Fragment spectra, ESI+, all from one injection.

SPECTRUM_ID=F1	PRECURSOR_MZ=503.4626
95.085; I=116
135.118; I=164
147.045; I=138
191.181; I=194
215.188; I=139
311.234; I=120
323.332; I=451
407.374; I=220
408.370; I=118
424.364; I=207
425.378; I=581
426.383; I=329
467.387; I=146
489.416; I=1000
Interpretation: Small ions: 135.118 C10H15+. Formula: undetermined. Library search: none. It comes off at 15.9 min.

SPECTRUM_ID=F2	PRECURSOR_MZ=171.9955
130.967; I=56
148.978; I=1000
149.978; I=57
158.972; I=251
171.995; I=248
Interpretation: Likely inorganic or metal-containing ion. It comes off at 15.7 min.

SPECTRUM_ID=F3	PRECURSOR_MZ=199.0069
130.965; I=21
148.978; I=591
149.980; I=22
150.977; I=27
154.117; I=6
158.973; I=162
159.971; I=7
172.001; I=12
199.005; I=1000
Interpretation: Likely inorganic or metal-containing ion. It comes off at 15.8 min.

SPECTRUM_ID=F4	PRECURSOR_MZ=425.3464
109.101; I=32
123.117; I=26
137.134; I=32
149.133; I=48 (C11H17+)
163.149; I=79 (C12H19+)
165.092; I=1000 (C10H13O2+)
166.095; I=119
179.107; I=40
191.181; I=42 (C14H23+)
203.108; I=52 (C13H15O2+)
205.123; I=152 (C13H17O2+)
205.196; I=36
233.154; I=28
425.342; I=291 (precursor)
Interpretation: Ion C29H45O2+, likely [M+H]+ of C29H44O2; structure open. Class: Prenol lipids. A better scan would help confirm this. It comes off at 15.7 min.
Possible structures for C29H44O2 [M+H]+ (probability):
  alpha-Tocotrienol, CC(C)=CCCC(C)=CCCC(C)=CCCC1(C)CCc2c(C)c(O)c(C)c(C)c2O1, p=42%
  C=C(CCC=C(C)CCC=C(C)CCC=C(C)C)CCc1c(C)c(O)c(C)c(C)c1O, p=8%
  COc1cc2c(c(C)c1C)OC(C)(CCC=C(C)CCC=C(C)CCC=C(C)C)CC2, p=3%
  something else, p=47%

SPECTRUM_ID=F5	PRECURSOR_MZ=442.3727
137.134; I=48 (C10H17+)
149.133; I=53 (C11H17+)
163.149; I=23
165.092; I=1000 (C10H13O2+)
166.095; I=128
179.108; I=39
191.180; I=30
195.067; I=28
205.123; I=138 (C13H17O2+)
205.198; I=47
233.155; I=47 (C15H21O2+)
301.216; I=23
425.342; I=103 (C29H45O2+ (loss of NH3))
426.345; I=40
Interpretation: Tentatively alpha-Tocotrienol, CC(C)=CCCC(C)=CCCC(C)=CCCC1(C)CCc2c(C)c(O)c(C)c(C)c2O1 or a related isomer (C29H44O2, [M+NH4]+). Class: Prenol lipids. It comes off at 15.8 min.
Possible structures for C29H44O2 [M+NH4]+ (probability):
  alpha-Tocotrienol, CC(C)=CCCC(C)=CCCC(C)=CCCC1(C)CCc2c(C)c(O)c(C)c(C)c2O1, p=37%
  COc1cc2c(c(C)c1C)OC(C)(CCC=C(C)CCC=C(C)CCC=C(C)C)CC2, p=3%
  something else, p=60%

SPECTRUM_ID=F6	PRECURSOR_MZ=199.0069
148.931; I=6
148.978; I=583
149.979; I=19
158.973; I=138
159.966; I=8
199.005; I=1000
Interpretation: Likely inorganic or metal-containing ion. It comes off at 15.8 min.

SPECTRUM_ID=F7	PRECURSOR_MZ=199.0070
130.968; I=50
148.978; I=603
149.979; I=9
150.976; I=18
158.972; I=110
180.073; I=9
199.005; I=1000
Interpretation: Likely inorganic or metal-containing ion. It comes off at 15.8 min.

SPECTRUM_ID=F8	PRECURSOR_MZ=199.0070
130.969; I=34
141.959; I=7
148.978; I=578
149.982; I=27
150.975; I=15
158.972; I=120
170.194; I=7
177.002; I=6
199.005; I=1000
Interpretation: Likely inorganic or metal-containing ion. It comes off at 15.7 min.

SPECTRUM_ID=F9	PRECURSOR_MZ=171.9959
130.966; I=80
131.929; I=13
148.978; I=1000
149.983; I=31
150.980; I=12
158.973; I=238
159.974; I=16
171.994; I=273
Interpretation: Likely inorganic or metal-containing ion. It comes off at 15.7 min.

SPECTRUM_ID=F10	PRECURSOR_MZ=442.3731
81.070; I=35
109.101; I=23
137.133; I=50 (C10H17+)
149.134; I=32
165.092; I=1000 (C10H13O2+)
166.095; I=108
179.107; I=34
191.181; I=43 (C14H23+)
205.124; I=148 (C13H17O2+)
205.195; I=42 (C15H25+)
233.154; I=31
301.220; I=25
425.343; I=107 (C29H45O2+ (loss of NH3))
426.345; I=40
Interpretation: Tentatively alpha-Tocotrienol, CC(C)=CCCC(C)=CCCC(C)=CCCC1(C)CCc2c(C)c(O)c(C)c(C)c2O1 or a related isomer (C29H44O2, [M+NH4]+). Class: Prenol lipids. It comes off at 15.7 min.
Possible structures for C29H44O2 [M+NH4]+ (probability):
  alpha-Tocotrienol, CC(C)=CCCC(C)=CCCC(C)=CCCC1(C)CCc2c(C)c(O)c(C)c(C)c2O1, p=37%
  COc1cc2c(c(C)c1C)OC(C)(CCC=C(C)CCC=C(C)CCC=C(C)C)CC2, p=3%
  something else, p=60%

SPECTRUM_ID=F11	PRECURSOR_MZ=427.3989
95.085; I=189 (C7H11+)
109.101; I=437 (C8H13+)
123.117; I=236 (C9H15+)
135.117; I=212 (C10H15+)
137.133; I=310 (C10H17+)
149.133; I=169 (C11H17+)
163.148; I=150 (C12H19+)
177.165; I=259 (C13H21+)
191.181; I=152 (C14H23+)
203.179; I=143 (C15H23+)
217.197; I=187 (C16H25+)
235.205; I=187 (C16H27O+)
409.381; I=283 (C30H49+ (loss of H2O))
427.395; I=1000 (precursor)
Interpretation: Ion C30H51O+, likely [M+H]+ of C30H50O; structure open. Class: Prenol lipids. It comes off at 15.8 min.

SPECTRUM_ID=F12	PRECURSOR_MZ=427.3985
95.085; I=330 (C7H11+)
109.102; I=339 (C8H13+)
123.117; I=297 (C9H15+)
135.116; I=191 (C10H15+)
137.132; I=296 (C10H17+)
149.133; I=184 (C11H17+)
163.149; I=179 (C12H19+)
177.165; I=224 (C13H21+)
191.180; I=193 (C14H23+)
205.194; I=126 (C15H25+)
217.197; I=243 (C16H25+)
235.206; I=207 (C16H27O+)
409.384; I=394 (C30H49+ (loss of H2O))
427.393; I=1000 (precursor)
Interpretation: Ion C30H51O+, likely [M+H]+ of C30H50O; structure open. Class: Prenol lipids. It comes off at 15.8 min.

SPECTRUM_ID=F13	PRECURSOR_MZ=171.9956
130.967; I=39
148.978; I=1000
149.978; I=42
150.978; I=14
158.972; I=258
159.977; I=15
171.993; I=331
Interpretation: Likely inorganic or metal-containing ion. It comes off at 15.9 min.

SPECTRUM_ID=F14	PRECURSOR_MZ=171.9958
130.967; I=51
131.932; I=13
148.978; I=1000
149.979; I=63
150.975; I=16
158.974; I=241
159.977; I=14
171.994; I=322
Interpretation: Likely inorganic or metal-containing ion. It comes off at 15.7 min.

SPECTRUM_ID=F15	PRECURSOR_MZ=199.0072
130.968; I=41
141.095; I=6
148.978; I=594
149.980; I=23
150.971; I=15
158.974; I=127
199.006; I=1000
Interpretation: Likely inorganic or metal-containing ion. It comes off at 15.9 min.

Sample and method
MS platform: Maxis II q-TOF
Preparation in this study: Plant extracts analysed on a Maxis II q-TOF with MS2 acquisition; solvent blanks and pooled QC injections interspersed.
Run type: pooled QC
Project: Various plant parts
Accession: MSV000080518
